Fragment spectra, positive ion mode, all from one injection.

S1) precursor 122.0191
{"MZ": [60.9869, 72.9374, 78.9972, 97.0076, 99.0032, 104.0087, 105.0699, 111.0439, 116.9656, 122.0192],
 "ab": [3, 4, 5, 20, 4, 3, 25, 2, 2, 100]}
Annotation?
Mass differences fit H2O to 104.0087. Retention 0.7 min.

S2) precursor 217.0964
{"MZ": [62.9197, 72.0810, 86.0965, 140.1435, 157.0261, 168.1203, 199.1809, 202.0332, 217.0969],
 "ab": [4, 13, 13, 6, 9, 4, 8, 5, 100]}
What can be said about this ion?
Best ion formula, uncertain: C12H13N2O2+. A better scan would help confirm this. Retention 0.6 min.

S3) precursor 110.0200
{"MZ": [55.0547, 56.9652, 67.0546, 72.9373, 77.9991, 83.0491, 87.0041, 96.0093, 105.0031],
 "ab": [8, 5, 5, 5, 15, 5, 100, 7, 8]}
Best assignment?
Reads as magnesium adduct ion (MgC2H4N3O+). A better scan would help confirm this. Estimated probability 0.89. Retention 0.7 min.

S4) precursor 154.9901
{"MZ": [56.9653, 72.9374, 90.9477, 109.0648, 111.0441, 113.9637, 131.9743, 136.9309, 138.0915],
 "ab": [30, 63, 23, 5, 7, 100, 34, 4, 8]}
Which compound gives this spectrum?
Likely inorganic or metal-containing ion. Estimated probability 0.80. Retention 0.6 min.

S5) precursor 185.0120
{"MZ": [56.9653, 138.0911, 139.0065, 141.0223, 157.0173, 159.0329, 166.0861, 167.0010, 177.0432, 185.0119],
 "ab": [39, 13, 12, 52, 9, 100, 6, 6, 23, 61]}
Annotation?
Reads as calcium adduct ion (CaC6H9O4+). Estimated probability 0.71. Retention 0.7 min.

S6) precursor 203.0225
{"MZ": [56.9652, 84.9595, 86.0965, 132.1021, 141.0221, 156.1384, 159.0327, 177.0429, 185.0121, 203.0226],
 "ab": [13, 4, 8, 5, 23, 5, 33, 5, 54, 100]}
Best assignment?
Reads as calcium adduct ion (CaC6H11O5+). Estimated probability 0.80. Retention 0.7 min.

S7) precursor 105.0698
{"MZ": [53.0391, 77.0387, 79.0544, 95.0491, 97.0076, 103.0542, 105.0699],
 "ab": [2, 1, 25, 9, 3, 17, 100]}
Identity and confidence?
Ion formula C8H9+; adduct and structure open. Retention 0.6 min.

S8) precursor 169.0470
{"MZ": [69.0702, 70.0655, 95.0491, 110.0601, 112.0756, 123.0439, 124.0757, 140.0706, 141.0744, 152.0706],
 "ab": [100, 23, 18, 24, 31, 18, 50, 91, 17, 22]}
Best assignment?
Low-mass fragments fit 69.0702 C5H9+. Retention 0.7 min.

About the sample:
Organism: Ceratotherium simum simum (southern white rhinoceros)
MS platform: Q Exactive
Study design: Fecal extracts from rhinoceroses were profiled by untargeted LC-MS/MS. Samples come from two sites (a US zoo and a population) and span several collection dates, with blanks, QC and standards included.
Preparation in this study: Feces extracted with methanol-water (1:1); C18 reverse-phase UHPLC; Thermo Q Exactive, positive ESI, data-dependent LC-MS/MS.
Run details: method: C18 reverse phase, positive ESI, Q Exactive; extract: methanol-water (1:1); material: feces; latitude and longitude as deposited: 32.88 N, 117.23 W; sex: female; health: healthy; setting: zoo
Project: SD Zoo - Rhino fecal samples 2019
